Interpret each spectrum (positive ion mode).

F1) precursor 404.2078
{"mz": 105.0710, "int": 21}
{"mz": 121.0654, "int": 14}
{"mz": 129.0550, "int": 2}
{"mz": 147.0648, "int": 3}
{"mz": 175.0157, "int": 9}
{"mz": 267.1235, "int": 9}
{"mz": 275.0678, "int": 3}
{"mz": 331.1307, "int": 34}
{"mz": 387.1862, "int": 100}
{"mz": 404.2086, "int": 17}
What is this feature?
Peaks explained: 267.1235 C14H19O5+, 121.0654 C8H9O+, 105.0710 C8H9+. Ion formula probably C22H30NO6+. Retention time: 0.6 min.

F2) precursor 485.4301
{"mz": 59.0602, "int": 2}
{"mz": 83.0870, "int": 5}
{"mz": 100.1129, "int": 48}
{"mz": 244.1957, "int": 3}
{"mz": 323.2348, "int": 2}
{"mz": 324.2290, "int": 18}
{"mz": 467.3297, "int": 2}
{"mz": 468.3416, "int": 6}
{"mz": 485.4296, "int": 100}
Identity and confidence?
Ion formula probably C28H57N2O4+. This scan alone may not settle the call. Retention time: 3.0 min.

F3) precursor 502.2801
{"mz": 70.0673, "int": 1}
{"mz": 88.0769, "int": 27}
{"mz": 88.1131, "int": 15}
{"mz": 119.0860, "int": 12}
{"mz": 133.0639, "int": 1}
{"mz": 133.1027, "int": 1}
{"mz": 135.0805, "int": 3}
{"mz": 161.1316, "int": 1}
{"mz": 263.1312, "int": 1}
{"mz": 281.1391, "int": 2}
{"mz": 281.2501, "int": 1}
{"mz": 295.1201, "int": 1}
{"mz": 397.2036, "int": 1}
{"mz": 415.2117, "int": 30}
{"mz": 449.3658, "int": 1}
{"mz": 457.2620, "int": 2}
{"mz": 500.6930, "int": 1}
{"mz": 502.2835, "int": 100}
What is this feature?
By mass alone: 119.0860 C9H11+, 88.1131 C5H14N+. Formula: undetermined. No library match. Retention time: 0.9 min.

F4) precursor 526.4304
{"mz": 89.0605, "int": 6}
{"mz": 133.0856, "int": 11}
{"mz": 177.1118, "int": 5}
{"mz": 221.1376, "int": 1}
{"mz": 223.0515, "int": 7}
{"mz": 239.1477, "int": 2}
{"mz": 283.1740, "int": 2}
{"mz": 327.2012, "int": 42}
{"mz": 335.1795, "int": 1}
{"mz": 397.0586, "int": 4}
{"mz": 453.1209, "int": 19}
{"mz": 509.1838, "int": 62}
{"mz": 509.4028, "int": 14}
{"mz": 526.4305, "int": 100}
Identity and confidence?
Assigned ions: 509.4028 C27H57O8+, 327.2012 C14H31O8+. C27H60NO8+; most likely C27H56O8 as [M+NH4]+. No structure assigned. Retention time: 2.1 min.

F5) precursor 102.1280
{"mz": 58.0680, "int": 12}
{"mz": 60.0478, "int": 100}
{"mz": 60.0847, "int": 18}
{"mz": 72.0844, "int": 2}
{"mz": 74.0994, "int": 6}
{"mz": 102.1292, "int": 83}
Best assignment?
Ion formula probably C6H16N+. Retention time: 3.4 min.

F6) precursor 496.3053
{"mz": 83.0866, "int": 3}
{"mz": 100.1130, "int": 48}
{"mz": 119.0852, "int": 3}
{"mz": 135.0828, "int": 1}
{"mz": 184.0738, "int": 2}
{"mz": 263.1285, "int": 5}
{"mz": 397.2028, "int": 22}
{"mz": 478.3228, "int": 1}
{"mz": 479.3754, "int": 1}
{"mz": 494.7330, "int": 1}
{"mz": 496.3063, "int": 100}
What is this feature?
Formula candidates: C30H42NO5+ (score 0.61, explains 72%). Assuming C30H42NO5+: assigned ions: 397.2028 C24H29O5+, 263.1285 C15H19O4+, 100.1130 C6H14N+, 83.0866 C6H11+. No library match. Retention time: 1.2 min.

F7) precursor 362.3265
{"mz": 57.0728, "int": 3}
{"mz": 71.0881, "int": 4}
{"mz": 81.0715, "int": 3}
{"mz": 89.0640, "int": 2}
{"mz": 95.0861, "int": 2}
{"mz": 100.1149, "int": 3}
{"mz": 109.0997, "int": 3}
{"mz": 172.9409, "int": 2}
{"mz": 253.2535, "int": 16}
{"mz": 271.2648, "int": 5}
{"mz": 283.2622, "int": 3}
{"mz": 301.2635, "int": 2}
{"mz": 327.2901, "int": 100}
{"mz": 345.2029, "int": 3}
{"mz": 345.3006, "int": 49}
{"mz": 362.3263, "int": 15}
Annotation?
Mass differences fit NH3 to 345.3006, H2O + NH3 to 327.2901. Fragment formulas: 345.3006 C20H41O4+, 327.2901 C20H39O3+, 271.2648 C17H35O2+, 253.2535 C17H33O+. Likely the lipid MG 17:0 (C20H40O4, [M+NH4]+). Retention time: 3.0 min.

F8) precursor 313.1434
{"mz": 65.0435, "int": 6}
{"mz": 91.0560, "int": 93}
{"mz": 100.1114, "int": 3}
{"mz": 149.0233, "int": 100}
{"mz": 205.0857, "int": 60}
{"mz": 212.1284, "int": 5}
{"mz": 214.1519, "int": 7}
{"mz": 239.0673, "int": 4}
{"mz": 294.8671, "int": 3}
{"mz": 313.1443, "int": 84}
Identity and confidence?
[M+H]+ of C19H20O4; probably Benzyl butyl phthalate, CCCCOC(=O)c1ccccc1C(=O)OCc1ccccc1 or a near isomer. Likely class: Benzene and substituted derivatives. This scan alone may not settle the call. Retention time: 3.0 min.
Structure candidates for C19H20O4 [M+H]+, most likely first: Benzyl butyl phthalate, CCCCOC(=O)c1ccccc1C(=O)OCc1ccccc1 (80%) | other (20%)

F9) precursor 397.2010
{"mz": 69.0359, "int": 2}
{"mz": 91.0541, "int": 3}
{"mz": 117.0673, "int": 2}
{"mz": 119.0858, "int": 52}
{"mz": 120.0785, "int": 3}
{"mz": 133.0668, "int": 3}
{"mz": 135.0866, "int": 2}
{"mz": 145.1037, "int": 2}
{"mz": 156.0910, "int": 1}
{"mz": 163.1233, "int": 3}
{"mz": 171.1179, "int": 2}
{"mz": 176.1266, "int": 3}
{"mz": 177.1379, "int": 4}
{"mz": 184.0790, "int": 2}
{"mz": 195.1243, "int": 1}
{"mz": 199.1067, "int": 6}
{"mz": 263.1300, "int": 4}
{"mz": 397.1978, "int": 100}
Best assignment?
By mass alone: 163.1233 C10H15N2+, 119.0858 C9H11+, 91.0541 C7H7+. Formula: undetermined. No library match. Retention time: 0.6 min.

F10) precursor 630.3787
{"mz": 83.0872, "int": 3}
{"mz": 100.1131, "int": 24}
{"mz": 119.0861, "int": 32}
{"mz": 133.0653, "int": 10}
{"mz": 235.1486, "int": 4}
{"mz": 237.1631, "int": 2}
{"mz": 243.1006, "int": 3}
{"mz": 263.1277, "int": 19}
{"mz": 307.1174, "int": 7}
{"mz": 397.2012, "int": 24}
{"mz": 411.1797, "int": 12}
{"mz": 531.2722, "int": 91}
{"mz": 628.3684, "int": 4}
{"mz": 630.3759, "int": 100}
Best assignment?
By mass alone: 119.0861 C9H11+, 100.1131 C6H14N+. Formula candidates: C39H52NO6+ (score 0.21, explains 91%). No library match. Retention time: 2.1 min.

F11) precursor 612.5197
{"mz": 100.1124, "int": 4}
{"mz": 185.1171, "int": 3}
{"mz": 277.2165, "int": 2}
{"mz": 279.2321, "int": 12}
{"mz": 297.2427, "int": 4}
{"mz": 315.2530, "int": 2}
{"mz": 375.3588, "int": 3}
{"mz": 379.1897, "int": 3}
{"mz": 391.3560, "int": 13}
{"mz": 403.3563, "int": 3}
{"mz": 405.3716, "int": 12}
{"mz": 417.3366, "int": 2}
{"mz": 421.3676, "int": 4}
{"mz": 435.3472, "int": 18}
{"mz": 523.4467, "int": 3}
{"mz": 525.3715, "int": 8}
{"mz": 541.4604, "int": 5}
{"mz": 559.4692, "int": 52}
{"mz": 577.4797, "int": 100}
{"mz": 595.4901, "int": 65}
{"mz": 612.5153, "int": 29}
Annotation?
Ion formula probably C36H70NO6+. This ion alone may not settle the call. Retention time: 2.3 min.

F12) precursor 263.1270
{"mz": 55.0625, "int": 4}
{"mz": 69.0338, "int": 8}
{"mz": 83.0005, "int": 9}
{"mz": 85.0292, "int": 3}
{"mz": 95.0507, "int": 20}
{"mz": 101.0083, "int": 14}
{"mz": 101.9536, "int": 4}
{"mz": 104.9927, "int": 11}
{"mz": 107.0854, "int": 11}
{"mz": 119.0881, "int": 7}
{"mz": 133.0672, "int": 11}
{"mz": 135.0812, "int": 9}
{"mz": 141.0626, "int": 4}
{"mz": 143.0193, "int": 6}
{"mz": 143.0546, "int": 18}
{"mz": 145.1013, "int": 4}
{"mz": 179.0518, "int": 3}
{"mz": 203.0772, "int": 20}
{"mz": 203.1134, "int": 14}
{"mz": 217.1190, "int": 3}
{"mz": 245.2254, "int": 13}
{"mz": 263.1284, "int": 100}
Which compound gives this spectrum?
The ion is C15H19O4+. This scan alone may not settle the call. Retention time: 1.0 min.

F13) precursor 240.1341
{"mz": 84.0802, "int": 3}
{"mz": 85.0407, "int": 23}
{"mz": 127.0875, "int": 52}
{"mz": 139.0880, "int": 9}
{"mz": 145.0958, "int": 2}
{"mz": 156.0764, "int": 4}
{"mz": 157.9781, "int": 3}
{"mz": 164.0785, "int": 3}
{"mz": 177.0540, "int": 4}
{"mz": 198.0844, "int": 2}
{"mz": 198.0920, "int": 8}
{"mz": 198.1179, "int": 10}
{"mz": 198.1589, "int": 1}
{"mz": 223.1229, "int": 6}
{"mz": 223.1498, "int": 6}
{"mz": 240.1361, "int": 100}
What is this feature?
By mass alone: 156.0764 C6H10N3O2+, 127.0875 C6H11N2O+, 85.0407 C3H5N2O+, 84.0802 C5H10N+. Formula candidates: C11H18N3O3+ (score 0.14, explains 44%). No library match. Retention time: 3.1 min.

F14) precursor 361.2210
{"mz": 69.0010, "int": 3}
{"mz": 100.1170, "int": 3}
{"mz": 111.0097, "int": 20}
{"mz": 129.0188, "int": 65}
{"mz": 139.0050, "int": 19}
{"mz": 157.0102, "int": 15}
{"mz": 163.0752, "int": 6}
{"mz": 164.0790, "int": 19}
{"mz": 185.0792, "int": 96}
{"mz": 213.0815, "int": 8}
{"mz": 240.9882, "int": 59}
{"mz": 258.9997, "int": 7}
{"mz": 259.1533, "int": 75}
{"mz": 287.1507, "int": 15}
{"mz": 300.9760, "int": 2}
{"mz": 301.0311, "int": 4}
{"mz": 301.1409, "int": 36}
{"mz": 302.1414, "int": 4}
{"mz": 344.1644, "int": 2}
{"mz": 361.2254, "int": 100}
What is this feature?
The ion is C18H33O7+. This scan alone may not settle the call. Retention time: 1.1 min.

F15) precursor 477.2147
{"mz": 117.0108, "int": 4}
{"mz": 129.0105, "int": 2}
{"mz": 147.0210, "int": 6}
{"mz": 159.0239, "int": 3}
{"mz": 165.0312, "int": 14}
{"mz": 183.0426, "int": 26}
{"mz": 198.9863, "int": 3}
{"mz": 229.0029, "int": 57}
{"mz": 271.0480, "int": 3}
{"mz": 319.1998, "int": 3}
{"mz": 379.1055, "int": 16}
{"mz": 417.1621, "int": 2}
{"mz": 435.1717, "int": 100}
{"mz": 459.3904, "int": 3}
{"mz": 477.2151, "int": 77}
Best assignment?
Assigned ions: 435.1717 C19H33O7P2+, 379.1055 C15H25O7P2+, 229.0029 C5H11O6P2+, 165.0312 C5H10O4P+. Ion formula probably C22H39O7P2+. Likely class: Benzene and substituted derivatives. Retention time: 1.8 min.

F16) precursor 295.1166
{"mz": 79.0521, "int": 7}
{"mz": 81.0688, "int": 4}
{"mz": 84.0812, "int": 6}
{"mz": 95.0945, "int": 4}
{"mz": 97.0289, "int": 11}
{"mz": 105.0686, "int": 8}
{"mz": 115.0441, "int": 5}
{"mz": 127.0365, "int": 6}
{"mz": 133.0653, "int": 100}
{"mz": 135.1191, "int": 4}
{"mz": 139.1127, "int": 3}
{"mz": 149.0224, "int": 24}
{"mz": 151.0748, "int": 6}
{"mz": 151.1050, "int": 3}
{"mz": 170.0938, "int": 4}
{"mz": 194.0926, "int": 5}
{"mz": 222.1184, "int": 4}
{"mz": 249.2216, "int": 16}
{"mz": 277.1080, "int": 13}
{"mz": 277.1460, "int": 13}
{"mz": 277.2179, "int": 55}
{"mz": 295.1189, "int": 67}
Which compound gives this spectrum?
Mass differences fit H2O to 277.1080, C6H10O5 to 133.0653. The ion is C15H19O6+. This scan alone may not settle the call. Retention time: 0.6 min.

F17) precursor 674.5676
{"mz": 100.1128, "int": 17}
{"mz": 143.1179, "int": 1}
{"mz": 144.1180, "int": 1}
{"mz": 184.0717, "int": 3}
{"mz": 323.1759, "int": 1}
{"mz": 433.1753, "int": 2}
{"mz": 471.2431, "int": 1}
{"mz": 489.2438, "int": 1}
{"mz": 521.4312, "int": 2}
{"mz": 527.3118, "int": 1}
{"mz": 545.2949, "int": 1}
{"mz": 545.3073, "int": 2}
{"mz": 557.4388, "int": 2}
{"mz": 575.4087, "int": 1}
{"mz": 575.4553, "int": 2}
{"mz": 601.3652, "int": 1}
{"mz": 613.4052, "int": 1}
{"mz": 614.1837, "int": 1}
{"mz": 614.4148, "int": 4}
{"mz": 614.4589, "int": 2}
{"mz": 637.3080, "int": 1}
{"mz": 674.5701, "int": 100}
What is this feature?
Ion formula probably C42H76NO5+. This scan alone may not settle the call. Retention time: 2.6 min.

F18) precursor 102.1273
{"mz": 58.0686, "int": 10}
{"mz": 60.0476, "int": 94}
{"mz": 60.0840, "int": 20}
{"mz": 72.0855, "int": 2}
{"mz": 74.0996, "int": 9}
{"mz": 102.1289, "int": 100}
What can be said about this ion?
Ion formula probably C6H16N+. Retention time: 3.1 min.

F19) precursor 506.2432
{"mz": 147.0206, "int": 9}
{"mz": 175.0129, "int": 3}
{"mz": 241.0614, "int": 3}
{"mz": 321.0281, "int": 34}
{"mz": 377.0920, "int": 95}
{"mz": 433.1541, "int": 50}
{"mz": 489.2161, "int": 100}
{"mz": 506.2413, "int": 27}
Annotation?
Mass differences fit NH3 to 489.2161. C23H42NO7P2+; most likely C23H38O7P2 as [M+NH4]+. No structure assigned. Retention time: 2.2 min.
Structure candidates for C23H38O7P2 [M+NH4]+, most likely first: CC(C)(C)c1cc(C(C)(C)C)c(OP2OCC3(CO2)COP(=O)(O)OC3)c(C(C)(C)C)c1 (in silico) (18%) | other (82%)

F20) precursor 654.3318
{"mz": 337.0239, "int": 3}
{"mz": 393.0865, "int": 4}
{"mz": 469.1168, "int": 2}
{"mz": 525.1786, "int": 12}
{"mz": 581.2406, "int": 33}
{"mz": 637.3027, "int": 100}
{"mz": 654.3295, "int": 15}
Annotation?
[M+NH4]+ of C33H50O8P2; best candidate, uncertain: CC(C)(C)c1ccc(OP2(=O)OCC3(CO2)COP(=O)(Oc2ccc(C(C)(C)C)cc2C(C)(C)C)OC3)c(C(C)(C)C)c1. Retention time: 2.7 min.
Structure candidates for C33H50O8P2 [M+NH4]+, most likely first: CC(C)(C)c1ccc(OP2(=O)OCC3(CO2)COP(=O)(Oc2ccc(C(C)(C)C)cc2C(C)(C)C)OC3)c(C(C)(C)C)c1 (63%) | other (37%)

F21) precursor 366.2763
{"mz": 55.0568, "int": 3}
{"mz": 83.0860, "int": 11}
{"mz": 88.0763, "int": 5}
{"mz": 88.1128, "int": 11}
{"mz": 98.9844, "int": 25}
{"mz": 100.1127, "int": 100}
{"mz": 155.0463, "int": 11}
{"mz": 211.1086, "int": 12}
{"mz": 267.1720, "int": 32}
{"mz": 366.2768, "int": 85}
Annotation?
Peaks explained: 267.1720 C12H28O4P+, 100.1127 C6H14N+, 98.9844 H4O4P+. Ion formula probably C18H41NO4P+. Likely class: Organic phosphoric acids and derivatives. Retention time: 1.2 min.

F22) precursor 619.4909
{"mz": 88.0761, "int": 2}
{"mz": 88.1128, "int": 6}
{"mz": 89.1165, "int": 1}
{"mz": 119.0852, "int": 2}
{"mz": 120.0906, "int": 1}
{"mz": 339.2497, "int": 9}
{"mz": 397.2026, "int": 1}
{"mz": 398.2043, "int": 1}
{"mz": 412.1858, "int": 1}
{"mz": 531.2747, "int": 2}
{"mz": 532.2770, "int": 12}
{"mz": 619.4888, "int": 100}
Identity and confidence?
By mass alone: 119.0852 C9H11+, 88.1128 C5H14N+, 88.0761 C4H10NO+. Formula: undetermined. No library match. Retention time: 2.9 min.

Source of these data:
Sample origin: Homo sapiens
Clinical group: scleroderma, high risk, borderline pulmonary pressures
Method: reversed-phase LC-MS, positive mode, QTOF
Material: plasma
Treatment: peak exercise
Dataset: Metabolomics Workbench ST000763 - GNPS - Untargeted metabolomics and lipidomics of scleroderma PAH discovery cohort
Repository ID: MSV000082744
